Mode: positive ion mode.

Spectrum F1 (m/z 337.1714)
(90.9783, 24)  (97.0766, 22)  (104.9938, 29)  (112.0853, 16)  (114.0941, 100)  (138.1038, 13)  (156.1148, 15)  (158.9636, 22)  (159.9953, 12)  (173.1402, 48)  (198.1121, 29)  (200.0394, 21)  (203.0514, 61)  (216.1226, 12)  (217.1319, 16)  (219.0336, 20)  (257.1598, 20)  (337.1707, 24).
Not annotated. Retention 14 s.

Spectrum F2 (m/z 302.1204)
(110.0713, 17)  (128.0720, 21)(C6H10NO2+)  (132.1037, 24)(C6H14NO2+)  (140.0703, 27)  (143.0308, 100)(C4H8NaO4+)  (152.0341, 15)  (171.0620, 23)(C6H12NaO4+)  (172.0393, 34)  (173.0399, 16)  (176.0630, 19)  (182.0789, 80)(C7H13NNaO3+)  (201.0621, 15)  (204.0177, 16)  (222.1096, 27)(C10H17NNaO3+)  (266.0933, 16)  (284.1096, 19)(C11H19NNaO6+)  (285.1479, 15)  (302.1194, 49)(precursor).
Likely formula C11H21NO7 ([M+Na]+, ion C11H21NNaO7+). Another ion of the same compound would help confirm this. Retention 22 s.

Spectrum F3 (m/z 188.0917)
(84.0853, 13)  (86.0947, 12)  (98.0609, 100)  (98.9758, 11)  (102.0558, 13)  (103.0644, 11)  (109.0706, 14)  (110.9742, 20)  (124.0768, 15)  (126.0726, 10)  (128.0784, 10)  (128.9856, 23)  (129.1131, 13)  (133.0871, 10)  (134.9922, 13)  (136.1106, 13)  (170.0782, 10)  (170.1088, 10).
Likely formula C8H13NO4 ([M+H]+, ion C8H14NO4+). Retention 31 s.

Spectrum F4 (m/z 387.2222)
(110.0742, 6)  (116.0379, 6)  (120.0819, 7)(C8H10N+)  (128.1063, 9)(C7H14NO+)  (144.0826, 7)(C10H10N+)  (146.0602, 40)(C9H8NO+)  (147.0624, 6)  (159.0907, 10)(C10H11N2+)  (170.0581, 7)  (173.1270, 45)  (187.1075, 84)(C8H15N2O3+)  (188.0703, 100)(C11H10NO2+)  (188.1089, 8)  (189.0743, 24)  (202.1087, 7)(C9H16NO4+)  (205.0982, 23)(C11H13N2O2+)  (206.1023, 6)  (220.1176, 20)(C9H18NO5+).
Likely formula C17H30N4O6 ([M+H]+, ion C17H31N4O6+). This scan alone may not settle the call. Retention 44 s.

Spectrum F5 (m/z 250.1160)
(83.0540, 15)  (84.0898, 12)  (95.0589, 13)  (96.0831, 14)  (103.0542, 33)(C8H7+)  (107.0518, 13)  (120.0817, 100)(C8H10N+)  (121.0853, 19)  (122.0279, 11)  (123.0291, 13)  (131.0562, 11)  (131.0822, 12)  (137.0679, 12)(C5H10N2NaO+)  (155.9962, 11)  (162.9724, 11)  (186.1056, 11)  (190.1308, 12)  (232.1281, 18).
Likely formula C10H17N3O3 ([M+Na]+, ion C10H17N3NaO3+). Another ion of the same compound would help confirm this. Retention 48 s.

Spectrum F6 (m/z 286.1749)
(93.0501, 22)  (110.0711, 100)(C5H8N3+)  (116.0706, 24)(C5H10NO2+)  (120.0809, 57)(C8H10N+)  (127.0875, 38)(C6H11N2O+)  (129.1026, 15)(C6H13N2O+)  (130.0540, 23)  (136.0805, 17)  (140.1033, 20)  (143.1178, 20)(C7H15N2O+)  (146.0630, 18)  (155.0803, 18)(C7H11N2O2+)  (184.0552, 23)  (196.1699, 17)(C12H22NO+)  (212.1173, 35)  (213.1244, 17)(C10H17N2O3+)  (229.1505, 28)  (246.0916, 18).
Tentative composition C13H24N3O4+. This scan alone may not settle the call. Retention 52 s.
Structure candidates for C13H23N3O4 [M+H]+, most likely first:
- CC(C)CC(N)C(=O)NCC(=O)N1CCCC1C(=O)O 0.08
- Gly-Leu-Pro, CC(C)CC(NC(=O)CN)C(=O)N1CCCC1C(=O)O 0.07
- Gly-Ile-Pro, CCC(C)C(NC(=O)CN)C(=O)N1CCCC1C(=O)O 0.06
- Ala-Val-Pro, CC(N)C(=O)NC(C(=O)N1CCCC1C(=O)O)C(C)C 0.06
- Ile-Gly-Pro, CCC(C)C(N)C(=O)NCC(=O)N1CCCC1C(=O)O 0.05
- something else 0.68

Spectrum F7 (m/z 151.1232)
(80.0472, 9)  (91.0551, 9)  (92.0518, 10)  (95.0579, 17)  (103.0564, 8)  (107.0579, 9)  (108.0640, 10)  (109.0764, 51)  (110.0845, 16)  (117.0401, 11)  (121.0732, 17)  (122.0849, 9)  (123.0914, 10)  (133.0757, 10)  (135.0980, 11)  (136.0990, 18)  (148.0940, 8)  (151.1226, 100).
Likely formula C9H14N2 ([M+H]+, ion C9H15N2+). Retention 53 s.

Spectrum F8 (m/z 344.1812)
(84.0471, 30)  (102.0551, 58)(C4H8NO2+)  (112.1121, 28)(C7H14N+)  (116.0710, 96)(C5H10NO2+)  (118.0850, 24)(C5H12NO2+)  (120.0820, 46)(C8H10N+)  (126.0550, 24)(C6H8NO2+)  (128.0698, 22)(C6H10NO2+)  (130.0859, 25)(C6H12NO2+)  (144.0842, 22)  (183.1129, 58)(C9H15N2O2+)  (188.0739, 31)  (199.1102, 30)  (199.1445, 40)(C10H19N2O2+)  (201.1248, 71)(C9H17N2O3+)  (227.1039, 100)(C10H15N2O4+)  (229.1178, 23)(C10H17N2O4+)  (239.1373, 22).
Tentative composition C15H26N3O6+. Retention 59 s.
Structure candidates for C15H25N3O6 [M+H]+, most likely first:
- Glu-Val-Pro, CC(C)C(NC(=O)C(N)CCC(=O)O)C(=O)N1CCCC1C(=O)O 0.14
- Val-Glu-Pro, CC(C)C(N)C(=O)NC(CCC(=O)O)C(=O)N1CCCC1C(=O)O 0.07
- something else 0.79

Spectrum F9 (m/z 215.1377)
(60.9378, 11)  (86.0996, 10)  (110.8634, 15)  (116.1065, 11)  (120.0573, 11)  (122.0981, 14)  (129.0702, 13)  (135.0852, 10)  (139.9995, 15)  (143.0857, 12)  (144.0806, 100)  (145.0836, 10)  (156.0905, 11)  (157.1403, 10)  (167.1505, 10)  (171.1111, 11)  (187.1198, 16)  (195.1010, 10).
Tentative formulas, best first: C10H19N2O3+ (42% of fragment height). Retention 88 s.

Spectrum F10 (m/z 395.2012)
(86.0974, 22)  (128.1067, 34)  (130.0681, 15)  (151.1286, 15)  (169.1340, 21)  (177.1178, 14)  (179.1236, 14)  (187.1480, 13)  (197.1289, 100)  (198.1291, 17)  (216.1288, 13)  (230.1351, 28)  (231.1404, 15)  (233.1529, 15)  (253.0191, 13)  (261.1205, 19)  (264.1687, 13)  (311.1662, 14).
By mass alone: 86.0974 C5H12N+. Often a marker: 86.0974 (leucine or isoleucine immonium); isomers are possible. Retention 96 s.

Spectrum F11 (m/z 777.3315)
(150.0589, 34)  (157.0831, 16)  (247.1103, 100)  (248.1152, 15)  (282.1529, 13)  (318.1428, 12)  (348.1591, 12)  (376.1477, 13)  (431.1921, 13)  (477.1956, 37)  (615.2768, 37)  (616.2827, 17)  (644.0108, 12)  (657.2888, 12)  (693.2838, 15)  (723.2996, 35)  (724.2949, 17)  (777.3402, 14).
Neutral losses: 3 H2O to 723.2996, C6H10O5 to 615.2768. Retention 107 s.

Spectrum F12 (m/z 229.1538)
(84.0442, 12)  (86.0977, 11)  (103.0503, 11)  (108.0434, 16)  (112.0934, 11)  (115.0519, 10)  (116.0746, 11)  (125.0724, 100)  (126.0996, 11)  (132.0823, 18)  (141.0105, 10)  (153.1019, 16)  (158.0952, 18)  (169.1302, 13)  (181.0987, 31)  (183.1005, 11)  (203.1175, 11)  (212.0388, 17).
Tentative formulas, best first: C11H21N2O3+ (65% of fragment height). By mass alone: 86.0977 C5H12N+. Retention 108 s.

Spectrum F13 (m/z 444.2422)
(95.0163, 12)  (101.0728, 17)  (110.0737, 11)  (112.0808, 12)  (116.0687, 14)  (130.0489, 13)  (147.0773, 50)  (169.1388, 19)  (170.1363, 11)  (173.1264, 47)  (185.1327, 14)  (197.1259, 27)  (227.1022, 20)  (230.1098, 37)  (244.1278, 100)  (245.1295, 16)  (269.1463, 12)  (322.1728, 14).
By mass alone: 101.0728 C4H9N2O+. Retention 128 s.

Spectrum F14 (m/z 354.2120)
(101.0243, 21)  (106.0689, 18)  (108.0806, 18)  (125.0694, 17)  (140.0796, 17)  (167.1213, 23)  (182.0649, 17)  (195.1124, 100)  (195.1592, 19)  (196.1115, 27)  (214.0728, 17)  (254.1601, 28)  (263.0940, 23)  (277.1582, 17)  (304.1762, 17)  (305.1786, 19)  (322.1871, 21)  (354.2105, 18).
Neutral losses: CH4O to 322.1871. Retention 130 s.

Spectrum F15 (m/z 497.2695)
(127.0883, 26)(C6H11N2O+)  (130.0546, 13)  (134.9952, 13)  (136.0064, 12)  (155.0835, 26)(C7H11N2O2+)  (156.0846, 20)  (172.1582, 13)  (190.0501, 12)(C10H8NO3+)  (213.0879, 15)  (218.9812, 13)  (230.1118, 100)  (231.1154, 16)  (259.0999, 22)  (321.1852, 12)  (331.1587, 13)  (350.0921, 15)  (353.1264, 13)  (483.2559, 12)(C21H35N6O7+).
[M+H]+ of C22H36N6O7; a weak lead is CCC(C)C(NC(=O)C1CCCN1C(=O)CN)C(=O)N1CCCC1C(=O)NC(CC(N)=O)C(=O)O or something close to it. This scan alone may not settle the call. Retention 135 s.
Structure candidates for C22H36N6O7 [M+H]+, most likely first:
- CCC(C)C(NC(=O)C1CCCN1C(=O)CN)C(=O)N1CCCC1C(=O)NC(CC(N)=O)C(=O)O 0.27
- CC(C)CC(NC(=O)C1CCCN1C(=O)CN)C(=O)N1CCCC1C(=O)NC(CC(N)=O)C(=O)O (in silico) 0.08
- something else 0.65

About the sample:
Organism: Staphylococcus aureus
MS platform: maxis
Preparation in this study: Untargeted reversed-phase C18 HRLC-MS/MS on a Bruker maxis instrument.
Study design: Untargeted metabolomics of two growth media, cation-adjusted Mueller-Hinton broth and RPMI, each with or without Staphylococcus aureus. The design compares culture against medium-only controls in each medium.
Medium: RPMI
Project: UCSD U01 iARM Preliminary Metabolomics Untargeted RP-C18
